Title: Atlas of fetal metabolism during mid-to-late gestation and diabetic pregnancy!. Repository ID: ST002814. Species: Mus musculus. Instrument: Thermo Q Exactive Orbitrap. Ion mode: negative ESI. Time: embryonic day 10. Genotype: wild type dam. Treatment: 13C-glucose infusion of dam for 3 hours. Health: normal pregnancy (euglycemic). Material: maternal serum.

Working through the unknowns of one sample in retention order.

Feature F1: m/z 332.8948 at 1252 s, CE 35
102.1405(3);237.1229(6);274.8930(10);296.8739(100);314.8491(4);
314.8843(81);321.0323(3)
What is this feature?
Likely inorganic or metal-containing ion. (p = 0.80)

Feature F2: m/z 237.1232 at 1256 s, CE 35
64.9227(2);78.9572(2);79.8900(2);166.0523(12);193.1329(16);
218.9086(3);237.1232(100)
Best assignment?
Ion formula probably C12H17N2O3-. A better scan would help confirm this.

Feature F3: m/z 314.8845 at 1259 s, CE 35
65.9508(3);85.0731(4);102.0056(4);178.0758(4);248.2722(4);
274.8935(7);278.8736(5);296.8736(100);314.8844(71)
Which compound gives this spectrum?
Likely inorganic or metal-containing ion. A better scan would help confirm this. (p = 0.78)

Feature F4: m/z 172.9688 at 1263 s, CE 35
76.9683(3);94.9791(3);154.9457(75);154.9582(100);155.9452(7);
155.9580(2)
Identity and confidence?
Likely inorganic or metal-containing ion. (p = 0.80)

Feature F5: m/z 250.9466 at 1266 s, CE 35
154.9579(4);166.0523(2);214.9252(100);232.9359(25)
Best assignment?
Likely inorganic or metal-containing ion. (p = 0.80)

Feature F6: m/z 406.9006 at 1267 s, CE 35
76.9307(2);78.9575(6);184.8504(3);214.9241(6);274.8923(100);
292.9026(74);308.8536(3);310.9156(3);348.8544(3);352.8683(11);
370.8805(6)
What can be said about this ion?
Likely inorganic or metal-containing ion. (p = 0.80)

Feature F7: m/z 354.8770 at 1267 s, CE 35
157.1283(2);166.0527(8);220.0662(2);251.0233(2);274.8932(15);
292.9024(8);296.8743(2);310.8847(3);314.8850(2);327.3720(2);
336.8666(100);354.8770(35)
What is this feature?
Likely inorganic or metal-containing ion. (p = 0.80)

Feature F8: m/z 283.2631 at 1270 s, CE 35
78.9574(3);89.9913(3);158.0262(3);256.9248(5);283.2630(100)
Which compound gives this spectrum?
The ion is C18H35O2-.

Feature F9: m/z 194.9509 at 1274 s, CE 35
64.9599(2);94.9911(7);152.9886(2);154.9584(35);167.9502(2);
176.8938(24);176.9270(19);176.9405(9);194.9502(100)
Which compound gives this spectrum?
Likely inorganic or metal-containing ion. (p = 0.80)

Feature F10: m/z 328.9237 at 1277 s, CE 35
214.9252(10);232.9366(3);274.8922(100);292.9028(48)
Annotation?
Likely inorganic or metal-containing ion. (p = 0.80)

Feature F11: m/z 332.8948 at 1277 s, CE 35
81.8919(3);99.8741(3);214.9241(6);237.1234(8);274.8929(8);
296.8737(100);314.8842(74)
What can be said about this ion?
Likely inorganic or metal-containing ion. (p = 0.80)

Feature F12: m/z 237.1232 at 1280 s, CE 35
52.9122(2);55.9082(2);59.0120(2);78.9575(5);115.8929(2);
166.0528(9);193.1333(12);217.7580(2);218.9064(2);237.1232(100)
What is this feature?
Ion formula probably C12H17N2O3-. A better scan would help confirm this.

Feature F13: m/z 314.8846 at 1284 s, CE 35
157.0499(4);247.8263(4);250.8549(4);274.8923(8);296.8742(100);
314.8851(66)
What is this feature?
Likely inorganic or metal-containing ion. (p = 0.65)

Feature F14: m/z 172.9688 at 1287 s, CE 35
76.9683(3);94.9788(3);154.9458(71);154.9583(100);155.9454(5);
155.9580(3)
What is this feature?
Likely inorganic or metal-containing ion. (p = 0.80)

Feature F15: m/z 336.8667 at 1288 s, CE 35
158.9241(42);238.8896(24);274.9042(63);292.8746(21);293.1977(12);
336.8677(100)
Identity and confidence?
Likely inorganic or metal-containing ion. (p = 0.80)
